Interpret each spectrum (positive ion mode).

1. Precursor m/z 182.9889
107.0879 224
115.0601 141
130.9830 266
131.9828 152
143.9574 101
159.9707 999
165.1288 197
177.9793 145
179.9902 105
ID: Likely inorganic or metal-containing ion. A better scan would help confirm this. (p = 0.74). Retention time: 3.0 min.

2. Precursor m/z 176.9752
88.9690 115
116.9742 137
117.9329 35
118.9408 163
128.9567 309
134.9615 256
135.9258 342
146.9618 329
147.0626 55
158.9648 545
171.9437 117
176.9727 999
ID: Likely inorganic or metal-containing ion. A better scan would help confirm this. (p = 0.78). Retention time: 4.9 min.

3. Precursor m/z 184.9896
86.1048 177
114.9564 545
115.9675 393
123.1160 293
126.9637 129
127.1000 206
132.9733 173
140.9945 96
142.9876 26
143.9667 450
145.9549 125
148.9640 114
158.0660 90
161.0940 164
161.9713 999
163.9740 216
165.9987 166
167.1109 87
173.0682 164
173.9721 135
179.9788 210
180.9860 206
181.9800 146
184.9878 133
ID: Likely inorganic or metal-containing ion. A better scan would help confirm this. (p = 0.75). Retention time: 4.0 min.

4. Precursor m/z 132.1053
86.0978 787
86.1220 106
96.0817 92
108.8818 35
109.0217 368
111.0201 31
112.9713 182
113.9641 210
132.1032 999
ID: Not annotated. Retention time: 3.6 min.

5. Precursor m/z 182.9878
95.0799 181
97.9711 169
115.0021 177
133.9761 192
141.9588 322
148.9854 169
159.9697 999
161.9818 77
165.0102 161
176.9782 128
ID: Likely inorganic or metal-containing ion. A better scan would help confirm this. (p = 0.73). Retention time: 2.9 min.

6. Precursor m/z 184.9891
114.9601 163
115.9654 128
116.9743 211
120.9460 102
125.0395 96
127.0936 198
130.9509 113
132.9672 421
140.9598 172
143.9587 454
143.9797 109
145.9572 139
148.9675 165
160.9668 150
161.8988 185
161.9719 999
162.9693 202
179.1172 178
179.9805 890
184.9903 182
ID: Likely inorganic or metal-containing ion. (p = 0.80). Retention time: 5.9 min.

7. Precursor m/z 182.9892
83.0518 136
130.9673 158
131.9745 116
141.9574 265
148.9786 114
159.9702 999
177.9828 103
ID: Likely inorganic or metal-containing ion. (p = 0.80). Retention time: 2.6 min.

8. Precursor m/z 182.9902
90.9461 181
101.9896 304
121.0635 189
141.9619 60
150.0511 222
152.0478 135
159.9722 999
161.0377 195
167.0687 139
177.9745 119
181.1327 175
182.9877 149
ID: Likely inorganic or metal-containing ion. A better scan would help confirm this. (p = 0.76). Retention time: 2.9 min.

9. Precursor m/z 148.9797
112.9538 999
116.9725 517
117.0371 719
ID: Likely inorganic or metal-containing ion. A better scan would help confirm this. (p = 0.75). Retention time: 4.1 min.

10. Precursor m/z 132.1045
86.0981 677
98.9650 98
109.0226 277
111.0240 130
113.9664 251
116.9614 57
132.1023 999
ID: Best ion formula, uncertain: C6H14NO2+. Retention time: 5.3 min.

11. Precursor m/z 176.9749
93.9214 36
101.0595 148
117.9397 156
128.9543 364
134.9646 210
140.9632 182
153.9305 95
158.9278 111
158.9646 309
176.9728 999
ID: Likely inorganic or metal-containing ion. A better scan would help confirm this. (p = 0.78). Retention time: 5.0 min.

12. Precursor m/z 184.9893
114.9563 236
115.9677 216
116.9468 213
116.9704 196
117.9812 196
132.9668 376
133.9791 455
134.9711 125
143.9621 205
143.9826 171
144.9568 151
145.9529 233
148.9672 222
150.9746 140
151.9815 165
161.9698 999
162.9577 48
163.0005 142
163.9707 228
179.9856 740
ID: Likely inorganic or metal-containing ion. A better scan would help confirm this. (p = 0.78). Retention time: 5.9 min.

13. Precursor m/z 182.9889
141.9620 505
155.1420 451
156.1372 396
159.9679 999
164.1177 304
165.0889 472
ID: Likely inorganic or metal-containing ion. A better scan would help confirm this. (p = 0.72). Retention time: 2.7 min.

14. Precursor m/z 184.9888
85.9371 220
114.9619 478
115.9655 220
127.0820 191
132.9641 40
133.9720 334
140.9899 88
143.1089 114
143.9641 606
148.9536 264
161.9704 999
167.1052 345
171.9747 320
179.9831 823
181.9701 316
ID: Likely inorganic or metal-containing ion. A better scan would help confirm this. (p = 0.78). Retention time: 4.8 min.

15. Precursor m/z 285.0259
108.0465 133
130.0217 27
132.0996 24
147.9701 30
155.9787 38
156.0123 999 [C6H6NO2S+]
157.0163 79
158.0049 25
197.1972 30
243.9749 24
249.1447 23
283.2304 32
ID: [M+H]+ of C10H9ClN4O2S, probably Sulfachloropyridazine, Nc1ccc(S(=O)(=O)Nc2ccc(Cl)nn2)cc1. Likely class: Benzene and substituted derivatives. (p = 0.88). Retention time: 2.6 min.
Possible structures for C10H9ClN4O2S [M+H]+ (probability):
- Sulfachloropyridazine, Nc1ccc(S(=O)(=O)Nc2ccc(Cl)nn2)cc1, p=0.88
- Sulfaclozine, Nc1ccc(S(=O)(=O)Nc2cncc(Cl)n2)cc1, p=0.04
- something else, p=0.08

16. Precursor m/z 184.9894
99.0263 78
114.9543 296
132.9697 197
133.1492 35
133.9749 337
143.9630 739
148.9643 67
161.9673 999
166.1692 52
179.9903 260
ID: Likely inorganic or metal-containing ion. A better scan would help confirm this. (p = 0.78). Retention time: 5.9 min.

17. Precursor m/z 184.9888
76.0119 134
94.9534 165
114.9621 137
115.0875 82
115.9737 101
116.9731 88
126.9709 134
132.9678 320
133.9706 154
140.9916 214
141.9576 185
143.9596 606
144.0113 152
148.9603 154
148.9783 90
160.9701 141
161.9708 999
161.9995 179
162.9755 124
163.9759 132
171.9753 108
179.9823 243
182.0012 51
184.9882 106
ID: Likely inorganic or metal-containing ion. A better scan would help confirm this. (p = 0.78). Retention time: 6.0 min.

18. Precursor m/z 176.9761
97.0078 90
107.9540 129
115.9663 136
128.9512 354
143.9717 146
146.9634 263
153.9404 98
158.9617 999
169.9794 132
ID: Likely inorganic or metal-containing ion. (p = 0.80). Retention time: 5.0 min.

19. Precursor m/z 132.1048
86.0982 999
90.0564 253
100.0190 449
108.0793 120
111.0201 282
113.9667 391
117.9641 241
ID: Precursor loses C3H6 to 90.0564, CH2O2 to 86.0982. Retention time: 5.3 min.

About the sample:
Source: Homo sapiens
Instrument: maXis
Preparation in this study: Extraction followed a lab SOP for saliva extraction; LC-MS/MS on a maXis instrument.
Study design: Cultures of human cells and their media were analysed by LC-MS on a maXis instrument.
Run details: material: cell culture; method: maXis
Title: Human cell cultures
Keywords: cell cultures, media
Repository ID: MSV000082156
